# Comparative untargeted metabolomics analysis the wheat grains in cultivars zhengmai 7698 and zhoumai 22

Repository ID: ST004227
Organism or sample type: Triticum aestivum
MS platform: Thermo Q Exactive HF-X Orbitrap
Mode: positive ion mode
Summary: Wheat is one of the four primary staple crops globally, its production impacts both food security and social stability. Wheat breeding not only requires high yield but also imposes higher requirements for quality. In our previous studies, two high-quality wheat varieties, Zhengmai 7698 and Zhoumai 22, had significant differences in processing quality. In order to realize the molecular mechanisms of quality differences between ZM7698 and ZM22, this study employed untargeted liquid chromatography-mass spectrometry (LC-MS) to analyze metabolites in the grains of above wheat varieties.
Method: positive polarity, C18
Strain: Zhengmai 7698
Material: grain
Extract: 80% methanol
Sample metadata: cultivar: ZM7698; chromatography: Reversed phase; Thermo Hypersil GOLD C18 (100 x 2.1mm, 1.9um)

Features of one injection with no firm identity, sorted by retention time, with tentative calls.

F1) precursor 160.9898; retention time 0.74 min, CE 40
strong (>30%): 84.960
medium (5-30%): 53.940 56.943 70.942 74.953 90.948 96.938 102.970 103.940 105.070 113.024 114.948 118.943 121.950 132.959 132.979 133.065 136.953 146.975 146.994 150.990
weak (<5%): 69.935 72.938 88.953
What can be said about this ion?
Likely inorganic or metal-containing ion. (p = 0.80) The spectrum may be mixed.

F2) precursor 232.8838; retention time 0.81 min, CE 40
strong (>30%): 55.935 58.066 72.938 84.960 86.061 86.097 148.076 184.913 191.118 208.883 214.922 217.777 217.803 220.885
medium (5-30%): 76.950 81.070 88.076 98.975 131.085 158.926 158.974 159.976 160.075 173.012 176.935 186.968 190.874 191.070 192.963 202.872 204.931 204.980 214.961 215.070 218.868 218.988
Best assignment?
Likely inorganic or metal-containing ion. (p = 0.65) The spectrum may be mixed.

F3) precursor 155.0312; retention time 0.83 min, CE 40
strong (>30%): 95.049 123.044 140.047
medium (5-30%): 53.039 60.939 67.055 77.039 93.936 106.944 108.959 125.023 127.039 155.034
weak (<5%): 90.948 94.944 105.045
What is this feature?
By mass alone: 53.039 C4H5+. No confident formula. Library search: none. The spectrum may be mixed.

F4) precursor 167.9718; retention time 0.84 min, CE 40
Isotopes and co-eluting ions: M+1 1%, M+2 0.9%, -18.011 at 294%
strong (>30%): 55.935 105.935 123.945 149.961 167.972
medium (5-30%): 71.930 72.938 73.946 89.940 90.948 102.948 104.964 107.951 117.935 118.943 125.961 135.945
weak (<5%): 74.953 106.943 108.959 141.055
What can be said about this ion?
Likely inorganic or metal-containing ion. (p = 0.80)

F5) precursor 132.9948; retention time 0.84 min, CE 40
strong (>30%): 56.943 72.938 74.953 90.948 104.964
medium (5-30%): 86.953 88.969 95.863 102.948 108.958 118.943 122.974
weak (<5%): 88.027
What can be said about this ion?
Likely inorganic or metal-containing ion. (p = 0.80) The spectrum may be mixed.

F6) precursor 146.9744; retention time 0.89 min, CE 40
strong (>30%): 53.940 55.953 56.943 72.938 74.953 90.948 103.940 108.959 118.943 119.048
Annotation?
Likely inorganic or metal-containing ion. (p = 0.80) The spectrum may be mixed.

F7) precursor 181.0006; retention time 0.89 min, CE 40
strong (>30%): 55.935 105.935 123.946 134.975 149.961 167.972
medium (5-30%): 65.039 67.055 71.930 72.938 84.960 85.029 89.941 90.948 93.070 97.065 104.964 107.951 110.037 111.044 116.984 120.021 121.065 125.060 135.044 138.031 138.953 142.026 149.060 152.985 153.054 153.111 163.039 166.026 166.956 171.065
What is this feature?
No confident formula. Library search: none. The spectrum may be mixed.

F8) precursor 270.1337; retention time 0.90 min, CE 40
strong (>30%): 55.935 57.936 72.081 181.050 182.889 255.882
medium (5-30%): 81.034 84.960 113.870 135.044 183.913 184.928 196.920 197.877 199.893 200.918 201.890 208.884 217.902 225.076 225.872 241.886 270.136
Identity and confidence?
By mass alone: 81.034 C5H5O+, 72.081 C4H10N+. No confident formula. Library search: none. The spectrum may be mixed.
